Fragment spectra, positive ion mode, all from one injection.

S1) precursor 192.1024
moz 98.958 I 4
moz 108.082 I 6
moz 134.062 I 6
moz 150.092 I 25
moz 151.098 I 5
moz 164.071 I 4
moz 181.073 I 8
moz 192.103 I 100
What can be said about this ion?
Composition C11H14NO2+; not identified further. A better scan would help confirm this. Estimated probability 0.90. Elutes at 115 s.
Assigned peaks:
- 192.103 C11H14NO2+ (precursor)
- 164.071 C9H10NO2+ loss of C2H4
- 150.092 C9H12NO+ loss of C2H2O

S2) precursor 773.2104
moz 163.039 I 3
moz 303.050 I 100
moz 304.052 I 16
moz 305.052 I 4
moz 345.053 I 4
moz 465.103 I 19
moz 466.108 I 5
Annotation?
[M+H]+ of C33H40O21; a weak lead is CC1OC(OCC2OC(Oc3cc(O)c4c(=O)c(OC5OC(CO)C(O)C(O)C5O)c(-c5ccc(O)c(O)c5)oc4c3)C(O)C(O)C2O)C(O)C(O)C1O or something close to it. Likely class: Flavonoids. Estimated probability 0.53. Elutes at 132 s.
Assigned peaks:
- 465.103 C21H21O12+
- 303.050 C15H11O7+

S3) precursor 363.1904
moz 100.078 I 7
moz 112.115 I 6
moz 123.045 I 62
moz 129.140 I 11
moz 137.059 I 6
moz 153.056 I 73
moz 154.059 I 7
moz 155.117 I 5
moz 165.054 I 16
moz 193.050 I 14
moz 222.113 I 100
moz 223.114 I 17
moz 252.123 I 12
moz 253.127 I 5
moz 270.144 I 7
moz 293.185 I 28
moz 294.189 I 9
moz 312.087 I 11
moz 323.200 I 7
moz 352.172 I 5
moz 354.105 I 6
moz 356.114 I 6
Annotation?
Formula candidates: C19H27N2O5+, score 0.21. Elutes at 171 s.

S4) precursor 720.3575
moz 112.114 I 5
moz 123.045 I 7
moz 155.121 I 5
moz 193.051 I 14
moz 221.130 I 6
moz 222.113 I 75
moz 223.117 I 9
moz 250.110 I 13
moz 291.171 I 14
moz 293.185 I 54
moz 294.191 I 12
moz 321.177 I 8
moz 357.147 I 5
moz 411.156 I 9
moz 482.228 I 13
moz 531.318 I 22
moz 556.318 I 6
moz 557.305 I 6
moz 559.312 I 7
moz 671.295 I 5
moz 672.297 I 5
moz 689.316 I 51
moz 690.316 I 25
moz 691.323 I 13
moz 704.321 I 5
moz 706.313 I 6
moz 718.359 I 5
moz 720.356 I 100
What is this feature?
Mass differences fit CH5N to 689.316. Fragments with one fitting formula: 123.045 C7H7O2+. Elutes at 171 s.

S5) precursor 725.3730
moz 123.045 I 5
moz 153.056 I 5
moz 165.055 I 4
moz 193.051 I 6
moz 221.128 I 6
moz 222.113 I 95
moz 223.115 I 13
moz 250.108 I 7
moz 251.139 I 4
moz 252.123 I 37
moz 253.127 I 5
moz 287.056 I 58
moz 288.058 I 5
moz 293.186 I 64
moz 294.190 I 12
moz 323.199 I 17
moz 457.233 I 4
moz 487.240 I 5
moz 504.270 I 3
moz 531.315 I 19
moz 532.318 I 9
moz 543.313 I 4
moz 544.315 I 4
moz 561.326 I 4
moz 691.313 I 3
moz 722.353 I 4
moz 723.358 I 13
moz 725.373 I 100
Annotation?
Ion formula probably C38H53N4O10+. Estimated probability 0.55. Elutes at 172 s.
Assigned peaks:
- 725.373 C38H53N4O10+ (precursor)
- 293.186 C16H25N2O3+
- 252.123 C13H18NO4+
- 251.139 C13H19N2O3+
- 250.108 C13H16NO4+
- 222.113 C12H16NO3+
- 221.128 C12H17N2O2+
- 165.055 C9H9O3+
- 123.045 C7H7O2+

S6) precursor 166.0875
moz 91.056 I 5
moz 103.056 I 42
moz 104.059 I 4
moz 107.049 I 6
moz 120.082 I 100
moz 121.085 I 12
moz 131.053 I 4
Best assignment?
Ion formula probably C9H12NO2+. A better scan would help confirm this. Estimated probability 0.60. Elutes at 35 s.
Possible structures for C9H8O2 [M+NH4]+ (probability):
- Cinnamic acid, O=C(O)C=Cc1ccccc1 15%
- something else 85%
Assigned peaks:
- 120.082 C8H10N+ loss of CH2O2
- 107.049 C7H7O+ loss of C2H5NO

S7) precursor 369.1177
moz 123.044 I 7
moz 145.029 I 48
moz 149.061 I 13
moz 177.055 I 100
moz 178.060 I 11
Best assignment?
Formula candidates: C18H17N4O5+, score 0.12. Elutes at 151 s.

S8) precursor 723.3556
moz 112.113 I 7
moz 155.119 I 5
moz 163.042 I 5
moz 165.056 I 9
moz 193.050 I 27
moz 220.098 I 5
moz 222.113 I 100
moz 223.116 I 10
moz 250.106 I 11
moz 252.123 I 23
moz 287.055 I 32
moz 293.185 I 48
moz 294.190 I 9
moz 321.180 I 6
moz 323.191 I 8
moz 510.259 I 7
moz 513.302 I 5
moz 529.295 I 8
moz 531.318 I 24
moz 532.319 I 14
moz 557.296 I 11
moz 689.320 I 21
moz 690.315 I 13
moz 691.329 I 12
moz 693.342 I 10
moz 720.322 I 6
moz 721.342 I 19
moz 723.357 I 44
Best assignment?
Mass differences fit CH2O to 693.342, CH4O to 691.329. Fragments with one fitting formula: 155.119 C8H15N2O+, 112.113 C7H14N+. Elutes at 164 s.

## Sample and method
Source: Solanum lycopersicum
Acquired on: maXis
Sample: material: petiole; method: maXis QTOF, C18, positive mode
Project: 3D Nightshade MaXis
MassIVE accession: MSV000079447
